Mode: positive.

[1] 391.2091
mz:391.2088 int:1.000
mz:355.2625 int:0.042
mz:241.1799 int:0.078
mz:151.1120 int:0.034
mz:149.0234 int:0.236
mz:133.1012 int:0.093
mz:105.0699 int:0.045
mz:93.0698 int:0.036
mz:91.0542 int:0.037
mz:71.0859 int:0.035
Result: Best ion formula, uncertain: C20H32NaO6+. A better scan would help confirm this. Estimated probability 0.84. Eluted at 4.9 min.
Assigned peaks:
  71.0859: C5H11+
  91.0542: C7H7+
  93.0698: C7H9+
  105.0699: C8H9+
  149.0234: C8H5O3+
  151.1120: C10H15O+
  241.1799: C14H25O3+
  391.2088: C20H32NaO6+ precursor

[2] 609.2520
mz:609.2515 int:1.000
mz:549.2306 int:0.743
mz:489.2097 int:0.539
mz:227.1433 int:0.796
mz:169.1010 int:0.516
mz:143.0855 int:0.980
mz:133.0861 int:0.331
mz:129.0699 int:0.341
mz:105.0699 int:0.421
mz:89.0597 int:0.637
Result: Mass differences fit C2H4O2 to 549.2306. By mass alone: 169.1010 C13H13+, 143.0855 C11H11+, 129.0699 C10H9+, 105.0699 C8H9+, 89.0597 C4H9O2+. Commonly read as 89.0597 (polyethylene glycol unit), though other structures fit. Eluted at 4.9 min.

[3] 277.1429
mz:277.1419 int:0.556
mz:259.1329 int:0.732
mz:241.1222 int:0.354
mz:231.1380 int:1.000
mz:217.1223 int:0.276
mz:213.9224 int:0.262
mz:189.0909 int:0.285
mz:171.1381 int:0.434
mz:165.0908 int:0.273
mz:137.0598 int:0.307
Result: Composition C16H21O4+; not identified further. A better scan would help confirm this. Estimated probability 0.97. Eluted at 5.0 min.
Assigned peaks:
  137.0598: C8H9O2+
  165.0908: C10H13O2+
  189.0909: C12H13O2+ loss of C4H8O2
  217.1223: C14H17O2+ loss of C2H4O2
  231.1380: C15H19O2+ loss of CH2O2
  241.1222: C16H17O2+ loss of 2 H2O
  259.1329: C16H19O3+ loss of H2O
  277.1419: C16H21O4+ precursor

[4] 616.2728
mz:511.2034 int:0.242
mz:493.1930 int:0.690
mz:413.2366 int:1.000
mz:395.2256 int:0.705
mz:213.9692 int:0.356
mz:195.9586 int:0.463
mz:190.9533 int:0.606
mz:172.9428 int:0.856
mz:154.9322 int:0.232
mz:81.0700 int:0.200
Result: By mass alone: 81.0700 C6H9+. Eluted at 5.0 min.

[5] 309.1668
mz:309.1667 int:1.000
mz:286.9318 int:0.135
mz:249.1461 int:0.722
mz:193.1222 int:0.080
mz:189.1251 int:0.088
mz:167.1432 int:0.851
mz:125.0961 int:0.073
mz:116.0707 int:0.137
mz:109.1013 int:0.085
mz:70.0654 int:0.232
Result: Mass differences fit C2H4O2 to 249.1461. By mass alone: 167.1432 C11H19O+, 125.0961 C8H13O+, 116.0707 C5H10NO2+, 109.1013 C8H13+, 70.0654 C4H8N+. Commonly read as 70.0654 (proline immonium), though other structures fit. Eluted at 5.0 min.

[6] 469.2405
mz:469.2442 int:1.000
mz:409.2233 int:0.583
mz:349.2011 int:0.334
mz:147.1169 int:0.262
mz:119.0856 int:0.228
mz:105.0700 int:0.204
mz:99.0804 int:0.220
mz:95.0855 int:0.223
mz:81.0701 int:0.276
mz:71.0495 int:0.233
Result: Formula candidates: C22H38NaO9+ (91% of fragment height). By mass alone: 147.1169 C11H15+, 119.0856 C9H11+, 105.0700 C8H9+, 99.0804 C6H11O+, 95.0855 C7H11+, 81.0701 C6H9+, 71.0495 C4H7O+. Eluted at 5.0 min.

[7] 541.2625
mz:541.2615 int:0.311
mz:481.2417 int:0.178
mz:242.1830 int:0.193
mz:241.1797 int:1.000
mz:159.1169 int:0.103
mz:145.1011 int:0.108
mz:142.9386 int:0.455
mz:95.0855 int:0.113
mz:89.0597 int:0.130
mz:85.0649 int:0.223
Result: Best ion formula, uncertain: C27H41O11+. A better scan would help confirm this. Estimated probability 0.76. Eluted at 5.0 min.
Assigned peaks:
  85.0649: C5H9O+
  89.0597: C4H9O2+
  95.0855: C7H11+
  145.1011: C11H13+
  159.1169: C12H15+
  241.1797: C14H25O3+
  481.2417: C25H37O9+ loss of C2H4O2
  541.2615: C27H41O11+ precursor

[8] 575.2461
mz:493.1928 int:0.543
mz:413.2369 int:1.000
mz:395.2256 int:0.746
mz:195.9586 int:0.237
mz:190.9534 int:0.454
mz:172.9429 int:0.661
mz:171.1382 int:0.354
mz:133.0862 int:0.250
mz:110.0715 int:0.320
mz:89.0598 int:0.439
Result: By mass alone: 171.1382 C10H19O2+, 110.0715 C5H8N3+, 89.0598 C4H9O2+. Commonly read as 110.0715 (histidine immonium), 89.0598 (polyethylene glycol unit), though other structures fit. Eluted at 5.0 min.

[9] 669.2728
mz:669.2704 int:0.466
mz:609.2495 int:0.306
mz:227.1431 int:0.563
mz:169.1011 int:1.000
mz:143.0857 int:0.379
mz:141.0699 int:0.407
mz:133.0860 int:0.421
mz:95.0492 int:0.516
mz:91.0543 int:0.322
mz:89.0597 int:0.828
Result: Best ion formula, uncertain: C30H46NaO15+. This ion alone may not settle the call. Estimated probability 0.76. Eluted at 5.0 min.
Assigned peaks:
  89.0597: C4H9O2+
  91.0543: C7H7+
  95.0492: C6H7O+
  141.0699: C11H9+
  143.0857: C11H11+
  169.1011: C13H13+
  227.1431: C16H19O+
  609.2495: C28H42NaO13+ loss of C2H4O2
  669.2704: C30H46NaO15+ precursor

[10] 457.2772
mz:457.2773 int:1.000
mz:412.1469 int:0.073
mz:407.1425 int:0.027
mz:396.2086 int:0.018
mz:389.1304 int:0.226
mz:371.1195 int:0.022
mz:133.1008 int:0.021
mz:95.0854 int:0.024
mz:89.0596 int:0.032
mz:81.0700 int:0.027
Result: By mass alone: 95.0854 C7H11+, 89.0596 C4H9O2+, 81.0700 C6H9+. Eluted at 5.0 min.

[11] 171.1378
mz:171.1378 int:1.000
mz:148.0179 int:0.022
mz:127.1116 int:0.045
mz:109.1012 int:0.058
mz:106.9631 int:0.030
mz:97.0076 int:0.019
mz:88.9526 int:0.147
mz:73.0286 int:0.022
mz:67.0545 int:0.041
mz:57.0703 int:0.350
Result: Tentatively 2-hydroxyethyl octanoate, CCCCCCCC(=O)OCCO or a related isomer (C10H20O3, [M+H-H2O]+). Estimated probability 0.51. Eluted at 5.0 min.
Candidates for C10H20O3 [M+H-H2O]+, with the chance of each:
  0.37 2-hydroxyethyl octanoate, CCCCCCCC(=O)OCCO
  0.63 something else
Assigned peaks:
  57.0703: C4H9+
  67.0545: C5H7+
  73.0286: C3H5O2+ loss of C7H14
  109.1012: C8H13+ loss of C2H6O2
  127.1116: C8H15O+ loss of C2H4O
  171.1378: C10H19O2+ precursor

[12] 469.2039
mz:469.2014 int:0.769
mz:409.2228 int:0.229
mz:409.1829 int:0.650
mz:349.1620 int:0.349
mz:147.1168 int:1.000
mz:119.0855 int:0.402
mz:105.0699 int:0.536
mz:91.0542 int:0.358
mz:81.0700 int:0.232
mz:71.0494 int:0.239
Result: Formula candidates: C21H34NaO10+ (87% of fragment height). Mass differences fit C2H4O2 to 409.1829. By mass alone: 147.1168 C11H15+, 119.0855 C9H11+, 105.0699 C8H9+, 91.0542 C7H7+, 81.0700 C6H9+, 71.0494 C4H7O+. Commonly read as 91.0542 (benzyl or tropylium), though other structures fit. Eluted at 5.0 min.

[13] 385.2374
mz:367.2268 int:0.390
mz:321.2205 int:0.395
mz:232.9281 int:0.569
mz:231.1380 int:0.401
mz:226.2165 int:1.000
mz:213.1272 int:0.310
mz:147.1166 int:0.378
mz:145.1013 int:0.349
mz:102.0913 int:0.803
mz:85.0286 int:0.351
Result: Best ion formula, uncertain: C24H33O4+. Estimated probability 0.76. Eluted at 5.0 min.
Candidates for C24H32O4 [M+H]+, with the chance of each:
  0.06 Scillarenin, CC12CCC(O)C=C1CCC1C2CCC2(C)C(c3ccc(=O)oc3)CCC12O
  0.05 Resibufogenin, CC12CCC(O)CC1CCC1C2CCC2(C)C(c3ccc(=O)oc3)CC3OC312
  0.89 something else
Assigned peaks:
  85.0286: C4H5O2+
  145.1013: C11H13+
  147.1166: C11H15+
  213.1272: C15H17O+
  231.1380: C15H19O2+
  321.2205: C23H29O+ loss of CH2O2 + H2O
  367.2268: C24H31O3+ loss of H2O

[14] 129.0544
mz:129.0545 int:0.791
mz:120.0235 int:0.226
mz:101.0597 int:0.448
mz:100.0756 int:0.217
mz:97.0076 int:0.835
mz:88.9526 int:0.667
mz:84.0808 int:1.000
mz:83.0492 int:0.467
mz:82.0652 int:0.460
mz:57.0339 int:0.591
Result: Mass differences fit CO to 101.0597, CH2O2 to 83.0492. By mass alone: 101.0597 C5H9O2+, 83.0492 C5H7O+, 57.0339 C3H5O+. Eluted at 5.0 min.

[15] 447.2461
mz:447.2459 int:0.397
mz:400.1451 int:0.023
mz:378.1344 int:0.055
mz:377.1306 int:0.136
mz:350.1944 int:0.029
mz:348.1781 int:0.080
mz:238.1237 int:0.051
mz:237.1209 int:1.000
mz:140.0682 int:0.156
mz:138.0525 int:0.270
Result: Best ion formula, uncertain: C22H36N2NaO6+. This ion alone may not settle the call. Estimated probability 0.87. Eluted at 5.0 min.
Assigned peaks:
  138.0525: C5H9NNaO2+
  140.0682: C5H11NNaO2+
  237.1209: C10H18N2NaO3+
  348.1781: C17H27NNaO5+ loss of C5H9NO
  447.2459: C22H36N2NaO6+ precursor

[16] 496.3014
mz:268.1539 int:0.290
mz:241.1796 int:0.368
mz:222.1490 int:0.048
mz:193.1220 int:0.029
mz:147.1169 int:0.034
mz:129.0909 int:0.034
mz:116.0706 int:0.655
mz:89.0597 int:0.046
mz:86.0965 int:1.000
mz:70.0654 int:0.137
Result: Best ion formula, uncertain: C25H42N3O7+. Estimated probability 0.51. Eluted at 5.0 min.
Assigned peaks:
  70.0654: C4H8N+
  86.0965: C5H12N+
  116.0706: C5H10NO2+
  222.1490: C13H20NO2+
  241.1796: C14H25O3+
  268.1539: C14H22NO4+

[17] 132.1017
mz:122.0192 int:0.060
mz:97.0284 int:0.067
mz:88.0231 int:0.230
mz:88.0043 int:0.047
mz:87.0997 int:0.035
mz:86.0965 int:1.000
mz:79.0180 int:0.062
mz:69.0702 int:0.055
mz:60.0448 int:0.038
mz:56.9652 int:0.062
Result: Tentatively Leucine, CC(C)CC(N)C(=O)O or a related isomer (C6H13NO2, [M+H]+). Likely class: Carboxylic acids and derivatives. Estimated probability 0.50. Eluted at 5.1 min.
Candidates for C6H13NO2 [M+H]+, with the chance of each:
  0.50 Leucine, CC(C)CC(N)C(=O)O
  0.08 Isoleucine, CCC(C)C(N)C(=O)O
  0.03 Norleucine, CCCCC(N)C(=O)O
  0.39 something else
Assigned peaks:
  69.0702: C5H9+ loss of CH5NO2
  86.0965: C5H12N+ loss of CH2O2

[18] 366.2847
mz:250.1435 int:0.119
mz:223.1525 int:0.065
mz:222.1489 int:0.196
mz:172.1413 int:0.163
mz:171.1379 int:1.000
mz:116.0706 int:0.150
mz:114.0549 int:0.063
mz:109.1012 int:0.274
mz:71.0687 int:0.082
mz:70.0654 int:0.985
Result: Best ion formula, uncertain: C18H40NO6+. Estimated probability 0.57. Eluted at 5.1 min.
Assigned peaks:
  70.0654: C4H8N+
  109.1012: C8H13+
  114.0549: C5H8NO2+
  116.0706: C5H10NO2+
  171.1379: C10H19O2+

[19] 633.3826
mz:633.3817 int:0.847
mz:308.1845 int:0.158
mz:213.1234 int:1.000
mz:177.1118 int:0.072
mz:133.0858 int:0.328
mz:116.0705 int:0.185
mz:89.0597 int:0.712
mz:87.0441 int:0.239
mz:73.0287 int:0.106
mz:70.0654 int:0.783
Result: By mass alone: 116.0705 C5H10NO2+, 89.0597 C4H9O2+, 87.0441 C4H7O2+, 73.0287 C3H5O2+, 70.0654 C4H8N+. Commonly read as 89.0597 (polyethylene glycol unit), 70.0654 (proline immonium), though other structures fit. Eluted at 5.1 min.

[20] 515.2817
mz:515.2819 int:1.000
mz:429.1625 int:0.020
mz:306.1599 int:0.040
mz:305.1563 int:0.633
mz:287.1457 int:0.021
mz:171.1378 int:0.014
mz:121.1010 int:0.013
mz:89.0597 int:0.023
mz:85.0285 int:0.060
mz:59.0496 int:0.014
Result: Best ion formula, uncertain: C24H44NaO10+. This ion alone may not settle the call. Estimated probability 0.56. Eluted at 5.1 min.
Assigned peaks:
  85.0285: C4H5O2+
  305.1563: C12H26NaO7+
  515.2819: C24H44NaO10+ precursor

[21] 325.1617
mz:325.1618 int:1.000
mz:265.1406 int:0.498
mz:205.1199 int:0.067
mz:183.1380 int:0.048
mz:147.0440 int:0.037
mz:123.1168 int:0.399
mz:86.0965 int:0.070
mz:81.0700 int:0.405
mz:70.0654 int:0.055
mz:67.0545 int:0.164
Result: Mass differences fit C2H4O2 to 265.1406. By mass alone: 123.1168 C9H15+, 86.0965 C5H12N+, 81.0700 C6H9+, 70.0654 C4H8N+, 67.0545 C5H7+. Eluted at 5.1 min.

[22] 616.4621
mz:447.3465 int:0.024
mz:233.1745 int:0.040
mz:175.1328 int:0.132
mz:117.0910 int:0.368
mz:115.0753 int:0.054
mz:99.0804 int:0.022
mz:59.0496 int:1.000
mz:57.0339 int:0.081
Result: Likely PPG (10), CC(O)COC(C)COC(C)COC(C)COC(C)COC(C)COC(C)COC(C)COC(C)COC(C)CO (C30H62O11, [M+NH4]+). Likely class: Organooxygen compounds. Estimated probability 0.81. Eluted at 5.2 min.
Candidates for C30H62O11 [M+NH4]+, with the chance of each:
  0.81 PPG (10), CC(O)COC(C)COC(C)COC(C)COC(C)COC(C)COC(C)COC(C)COC(C)COC(C)CO
  0.06 CC(O)COC(C)COC(C)COC(C)COC(C)COCC(C)OCC(C)OCC(C)OCC(C)OCC(C)O
  0.13 something else
Assigned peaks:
  57.0339: C3H5O+
  59.0496: C3H7O+
  115.0753: C6H11O2+
  117.0910: C6H13O2+
  175.1328: C9H19O3+

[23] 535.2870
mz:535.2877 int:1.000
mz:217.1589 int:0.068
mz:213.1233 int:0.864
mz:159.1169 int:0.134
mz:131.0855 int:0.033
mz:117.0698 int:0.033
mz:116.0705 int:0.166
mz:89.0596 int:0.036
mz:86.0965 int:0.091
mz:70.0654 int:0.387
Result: By mass alone: 159.1169 C12H15+, 116.0705 C5H10NO2+, 86.0965 C5H12N+, 70.0654 C4H8N+. Commonly read as 70.0654 (proline immonium), though other structures fit. Eluted at 5.2 min.

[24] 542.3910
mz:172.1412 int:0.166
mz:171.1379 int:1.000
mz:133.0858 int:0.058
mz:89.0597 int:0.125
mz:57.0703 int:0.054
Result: Likely formula C26H52O10 ([M+NH4]+, ion C26H56NO10+). Likely class: Fatty Acyls. A better scan would help confirm this. Estimated probability 0.85. Eluted at 5.2 min.
Candidates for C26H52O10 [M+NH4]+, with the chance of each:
  0.10 O=C(CCCCCCCCCCCO)OCCOCCOCCOCCOCCOCCOCCO (in silico)
  0.90 something else
Assigned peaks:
  57.0703: C4H9+
  89.0597: C4H9O2+
  171.1379: C10H19O2+

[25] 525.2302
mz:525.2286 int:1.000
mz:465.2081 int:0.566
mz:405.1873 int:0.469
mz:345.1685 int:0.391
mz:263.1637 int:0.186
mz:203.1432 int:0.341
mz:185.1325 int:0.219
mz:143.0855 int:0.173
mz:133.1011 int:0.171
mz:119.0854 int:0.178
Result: Likely formula C24H38O11 ([M+Na]+, ion C24H38NaO11+). Estimated probability 0.75. Eluted at 5.2 min.
Assigned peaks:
  119.0854: C9H11+
  143.0855: C11H11+
  185.1325: C14H17+
  203.1432: C14H19O+
  263.1637: C16H23O3+
  345.1685: C18H26NaO5+
  405.1873: C20H30NaO7+
  465.2081: C22H34NaO9+ loss of C2H4O2
  525.2286: C24H38NaO11+ precursor

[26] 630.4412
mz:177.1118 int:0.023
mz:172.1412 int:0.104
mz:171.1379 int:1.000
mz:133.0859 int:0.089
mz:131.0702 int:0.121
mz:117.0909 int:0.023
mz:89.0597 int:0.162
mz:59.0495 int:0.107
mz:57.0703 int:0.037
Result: [M+NH4]+ of C30H60O12; best candidate, uncertain: CCCCCCCC(=O)OCCOCCOCCOCCOCCOCCOCCOCCOCCOCCOCC. Likely class: Fatty Acyls. Estimated probability 0.64. Eluted at 5.2 min.
Candidates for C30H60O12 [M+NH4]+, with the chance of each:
  0.64 CCCCCCCC(=O)OCCOCCOCCOCCOCCOCCOCCOCCOCCOCCOCC
  0.36 something else
Assigned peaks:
  59.0495: C3H7O+
  89.0597: C4H9O2+
  131.0702: C6H11O3+
  171.1379: C10H19O2+

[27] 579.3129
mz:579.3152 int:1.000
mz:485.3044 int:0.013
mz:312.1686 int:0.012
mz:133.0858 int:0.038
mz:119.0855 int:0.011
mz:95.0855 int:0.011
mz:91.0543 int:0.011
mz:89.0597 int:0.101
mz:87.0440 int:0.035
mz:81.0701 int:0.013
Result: Formula candidates: C26H47N2O12+ (92% of fragment height). By mass alone: 119.0855 C9H11+, 95.0855 C7H11+, 91.0543 C7H7+, 89.0597 C4H9O2+, 87.0440 C4H7O2+, 81.0701 C6H9+. Commonly read as 89.0597 (polyethylene glycol unit), though other structures fit. Eluted at 5.2 min.

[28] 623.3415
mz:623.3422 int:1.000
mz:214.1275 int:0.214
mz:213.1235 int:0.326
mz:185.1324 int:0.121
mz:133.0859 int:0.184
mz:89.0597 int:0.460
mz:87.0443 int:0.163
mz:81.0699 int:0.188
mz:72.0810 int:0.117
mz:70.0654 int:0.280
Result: By mass alone: 89.0597 C4H9O2+, 87.0443 C4H7O2+, 81.0699 C6H9+, 72.0810 C4H10N+, 70.0654 C4H8N+. Commonly read as 89.0597 (polyethylene glycol unit), 70.0654 (proline immonium), though other structures fit. Eluted at 5.2 min.

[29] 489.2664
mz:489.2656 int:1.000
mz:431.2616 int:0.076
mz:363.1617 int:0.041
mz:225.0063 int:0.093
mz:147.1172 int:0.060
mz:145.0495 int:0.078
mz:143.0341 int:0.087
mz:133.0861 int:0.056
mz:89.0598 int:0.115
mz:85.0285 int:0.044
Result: Likely formula C22H42O10 ([M+Na]+, ion C22H42NaO10+). Estimated probability 0.74. Eluted at 5.3 min.
Candidates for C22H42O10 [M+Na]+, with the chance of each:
  0.10 CCCCCCCC(=O)OCCOCCOCCOCCOCCOCCOCC(=O)O
  0.10 CCCCC(CC)C(=O)OCCOCCOCCOCCOCCOCCOCC(=O)O
  0.80 something else
Assigned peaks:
  85.0285: C4H5O2+
  89.0598: C4H9O2+
  143.0341: C6H7O4+
  145.0495: C6H9O4+
  147.1172: C11H15+
  363.1617: C14H28NaO9+
  431.2616: C20H40NaO8+ loss of C2H2O2
  489.2656: C22H42NaO10+ precursor

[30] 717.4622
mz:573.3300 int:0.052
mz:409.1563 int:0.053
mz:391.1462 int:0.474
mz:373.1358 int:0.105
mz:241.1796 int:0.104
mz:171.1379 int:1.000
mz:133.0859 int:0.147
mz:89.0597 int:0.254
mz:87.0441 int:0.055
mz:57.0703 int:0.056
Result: Likely formula C34H68O15 ([M+H]+, ion C34H69O15+). Estimated probability 0.83. Eluted at 5.3 min.
Candidates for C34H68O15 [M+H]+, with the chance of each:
  0.41 CCCCCCCC(=O)OCCOCCOCCOCCOCCOCCOCCOCCOCCOCCOCCOCCOCCO
  0.24 CCCCC(CC)C(=O)OCCOCCOCCOCCOCCOCCOCCOCCOCCOCCOCCOCCOCCO
  0.35 something else
Assigned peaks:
  57.0703: C4H9+
  87.0441: C4H7O2+
  89.0597: C4H9O2+
  171.1379: C10H19O2+
  241.1796: C14H25O3+
  409.1563: C13H29O14+

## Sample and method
Organism: Homo sapiens
Acquired on: Q Exactive
Study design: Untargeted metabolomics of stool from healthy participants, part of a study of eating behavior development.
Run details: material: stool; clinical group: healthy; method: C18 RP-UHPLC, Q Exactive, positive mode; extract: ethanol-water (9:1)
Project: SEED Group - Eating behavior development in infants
Keywords: Metabolomics
Repository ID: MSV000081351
